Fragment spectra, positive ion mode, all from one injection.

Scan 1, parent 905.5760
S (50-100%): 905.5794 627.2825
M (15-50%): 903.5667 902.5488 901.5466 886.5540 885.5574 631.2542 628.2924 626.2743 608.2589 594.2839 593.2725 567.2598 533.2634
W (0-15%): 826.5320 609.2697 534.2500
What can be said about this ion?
Ion formula probably C55H77N4O7+. Likely class: Tetrapyrroles and derivatives. RT = 582 s.
Annotated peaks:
- 905.5794 = precursor
- 826.5320 = C50H72N3O7+ (loss of C5H5N)
- 627.2825 = C35H39N4O7+
- 626.2743 = C35H38N4O7+•
- 609.2697 = C35H37N4O6+
- 594.2839 = C37H40NO6+
- 593.2725 = C35H37N4O5+
- 567.2598 = C33H35N4O5+
- 534.2500 = C31H36NO7+
- 533.2634 = C31H37N2O6+
Structure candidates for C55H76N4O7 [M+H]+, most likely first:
- CCC1c2cc3[nH]c4c(c3C)C(=O)C(O)(C(=O)OC)c4c3nc(cc4[nH]c(cc(n2)C1C)c(C(C)=O)c4C)C(C)C3CCC(=O)OCC=C(C)CCCC(C)CCCC(C)CCCC(C)C (0.10)
- C=Cc1c2[nH]c(c1C)C=C1NC(C3=c4[nH]c(c(C)c4C(=O)C3C(=O)OC)=Cc3[nH]c(c(=CO)c3CC)=C2O)C(CCC(=O)OCC=C(C)CCCC(C)CCCC(C)CCCC(C)C)C1C (0.07)
- none of these (0.83)

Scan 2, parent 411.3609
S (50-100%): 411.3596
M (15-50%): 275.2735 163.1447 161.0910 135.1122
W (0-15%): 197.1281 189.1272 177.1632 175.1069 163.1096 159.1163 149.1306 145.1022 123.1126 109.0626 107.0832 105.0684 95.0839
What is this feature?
Composition C29H47O+; not identified further. This scan alone may not settle the call. RT = 578 s

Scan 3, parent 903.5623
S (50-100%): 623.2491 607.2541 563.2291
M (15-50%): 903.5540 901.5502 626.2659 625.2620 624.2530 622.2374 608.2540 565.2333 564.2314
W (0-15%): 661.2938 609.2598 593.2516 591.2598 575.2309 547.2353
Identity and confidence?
Likely formula C55H74N4O7 ([M+H]+, ion C55H75N4O7+). Likely class: Tetrapyrroles and derivatives. RT = 628 s.
Annotated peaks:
- 625.2620 = C35H37N4O7+
- 623.2491 = C35H35N4O7+
- 608.2540 = C36H36N2O7+•
- 607.2541 = C35H35N4O6+
- 593.2516 = C37H37O7+
- 591.2598 = C35H35N4O5+
- 575.2309 = C34H31N4O5+
- 563.2291 = C33H31N4O5+
- 547.2353 = C33H31N4O4+
Structure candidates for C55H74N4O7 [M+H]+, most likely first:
- CCC1=C(C)C2=NC1=CC1=C(C)C3=C(O)C(O)(C(=O)OC)C(=C4NC(=CC5=NC(=C2)C(C(C)=O)=C5C)C(C)C4CCC(=O)OCC=C(C)CCCC(C)CCCC(C)CCCC(C)C)C3=N1 (0.07)
- C=Cc1c(C)c2cc3nc(c4c5nc(cc6[nH]c(cc1[nH]2)c(C)c6CC)C(C)=C5C(=O)OC4(O)C(=O)OC)C(CCC(=O)OCC=C(C)CCCC(C)CCCC(C)CCCC(C)C)C3C (0.06)
- none of these (0.87)

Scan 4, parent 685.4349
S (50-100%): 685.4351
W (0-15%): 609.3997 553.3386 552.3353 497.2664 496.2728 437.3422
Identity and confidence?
Ion formula probably C42H63NaO4P+. Another ion of the same compound would help confirm this. RT = 617 s

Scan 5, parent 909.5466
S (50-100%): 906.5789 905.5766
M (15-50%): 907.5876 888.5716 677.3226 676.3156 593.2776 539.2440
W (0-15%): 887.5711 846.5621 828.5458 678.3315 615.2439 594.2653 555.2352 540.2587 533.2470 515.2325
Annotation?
Ion formula probably C55H74N4NaO6+. Another ion of the same compound would help confirm this. Some main peaks are unassigned, so the spectrum may be mixed. RT = 621 s

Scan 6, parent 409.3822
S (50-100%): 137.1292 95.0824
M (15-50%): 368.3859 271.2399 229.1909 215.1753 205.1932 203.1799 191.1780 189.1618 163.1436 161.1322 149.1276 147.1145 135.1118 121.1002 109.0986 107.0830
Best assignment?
Composition C30H49+; not identified further. This scan alone may not settle the call. Some main peaks are unassigned, so the spectrum may be mixed. RT = 567 s

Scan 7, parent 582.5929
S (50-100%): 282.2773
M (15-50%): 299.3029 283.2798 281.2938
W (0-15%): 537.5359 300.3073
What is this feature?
Ion formula probably C36H76N3O2+. This scan alone may not settle the call. RT = 625 s

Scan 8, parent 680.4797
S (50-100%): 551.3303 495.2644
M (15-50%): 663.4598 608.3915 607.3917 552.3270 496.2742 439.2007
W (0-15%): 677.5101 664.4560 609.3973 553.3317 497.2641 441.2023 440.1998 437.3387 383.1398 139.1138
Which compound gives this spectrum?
Likely Tris(2,4-di-tert-butylphenyl)phosphate, CC(C)(C)c1ccc(OP(=O)(Oc2ccc(C(C)(C)C)cc2C(C)(C)C)Oc2ccc(C(C)(C)C)cc2C(C)(C)C)c(C(C)(C)C)c1 (C42H63O4P, [M+NH4]+). Likely class: Organic phosphoric acids and derivatives. RT = 618 s.
Annotated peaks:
- 607.3917 = C38H56O4P+ (loss of C4H11N)
- 551.3303 = C34H48O4P+
- 496.2742 = C30H41O4P+•
- 495.2644 = C30H40O4P+
- 440.1998 = C25H31NO4P+
- 439.2007 = C26H32O4P+
- 383.1398 = C22H24O4P+
Structure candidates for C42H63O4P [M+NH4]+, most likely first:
- Tris(2,4-di-tert-butylphenyl)phosphate, CC(C)(C)c1ccc(OP(=O)(Oc2ccc(C(C)(C)C)cc2C(C)(C)C)Oc2ccc(C(C)(C)C)cc2C(C)(C)C)c(C(C)(C)C)c1 (0.73)
- none of these (0.27)

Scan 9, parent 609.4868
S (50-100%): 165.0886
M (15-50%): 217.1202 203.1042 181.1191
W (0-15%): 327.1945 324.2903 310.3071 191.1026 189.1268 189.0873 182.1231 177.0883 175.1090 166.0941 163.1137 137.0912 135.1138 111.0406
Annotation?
Ion formula probably C40H65O4+. This scan alone may not settle the call. Some main peaks are unassigned, so the spectrum may be mixed. RT = 575 s

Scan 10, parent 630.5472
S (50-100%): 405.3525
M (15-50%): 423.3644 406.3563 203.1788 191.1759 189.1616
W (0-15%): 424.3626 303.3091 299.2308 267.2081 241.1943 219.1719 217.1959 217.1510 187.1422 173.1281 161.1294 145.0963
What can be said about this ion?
Composition C40H72NO4+; not identified further. This scan alone may not settle the call. Some main peaks are unassigned, so the spectrum may be mixed. RT = 608 s

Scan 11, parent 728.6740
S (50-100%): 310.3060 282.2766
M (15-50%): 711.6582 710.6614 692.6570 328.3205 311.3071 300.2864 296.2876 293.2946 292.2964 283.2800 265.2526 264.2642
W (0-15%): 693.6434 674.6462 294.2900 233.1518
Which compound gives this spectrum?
Ion formula probably C44H90NO6+. Some main peaks are unassigned, so the spectrum may be mixed. RT = 577 s

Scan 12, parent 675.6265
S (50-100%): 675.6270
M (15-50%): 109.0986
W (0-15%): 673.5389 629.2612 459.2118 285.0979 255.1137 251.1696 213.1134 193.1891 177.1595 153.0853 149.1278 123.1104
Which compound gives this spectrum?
Ion formula probably C42H84NaO4+. Another ion of the same compound would help confirm this. RT = 609 s

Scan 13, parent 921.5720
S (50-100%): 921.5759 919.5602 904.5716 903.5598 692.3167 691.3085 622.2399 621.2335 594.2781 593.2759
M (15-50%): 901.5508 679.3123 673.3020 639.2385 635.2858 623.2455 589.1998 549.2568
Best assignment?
Ion formula probably C55H77N4O8+. Another ion of the same compound would help confirm this. RT = 610 s.
Annotated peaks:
- 921.5759 = precursor
- 904.5716 = C55H76N4O7+•
- 903.5598 = C55H75N4O7+ (loss of H2O)
- 692.3167 = C40H44N4O7+•
- 679.3123 = C39H43N4O7+
- 635.2858 = C37H39N4O6+
- 622.2399 = C37H36NO8+
- 621.2335 = C37H35NO8+•
- 594.2781 = C32H40N3O8+
- 593.2759 = C35H37N4O5+
- 549.2568 = C31H37N2O7+

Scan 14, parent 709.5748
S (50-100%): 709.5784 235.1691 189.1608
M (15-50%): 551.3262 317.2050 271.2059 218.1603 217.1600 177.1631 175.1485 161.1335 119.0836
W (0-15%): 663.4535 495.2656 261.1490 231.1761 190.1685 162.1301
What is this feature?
Composition C46H77O5+; not identified further. This scan alone may not settle the call. RT = 629 s

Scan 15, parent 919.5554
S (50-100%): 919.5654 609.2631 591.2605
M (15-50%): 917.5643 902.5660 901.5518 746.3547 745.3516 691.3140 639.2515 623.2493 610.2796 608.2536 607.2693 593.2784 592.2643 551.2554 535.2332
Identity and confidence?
Ion formula probably C55H75N4O8+. This scan alone may not settle the call. RT = 587 s.
Annotated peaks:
- 919.5654 = precursor
- 746.3547 = C45H50N2O8+•
- 691.3140 = C40H43N4O7+
- 623.2493 = C35H35N4O7+
- 610.2796 = C37H40NO7+
- 608.2536 = C36H36N2O7+•
- 607.2693 = C38H39O7+
- 593.2784 = C35H37N4O5+
- 591.2605 = C35H35N4O5+
- 551.2554 = C34H35N2O5+

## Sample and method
Organism: Atta texana
MS platform: maXis
Sample metadata: material: fungus garden; extract: dichloromethane-methanol (2:1); method: C18 reversed phase LC, maXis Q-TOF, ESI positive; setting: fungus garden layer B
Study: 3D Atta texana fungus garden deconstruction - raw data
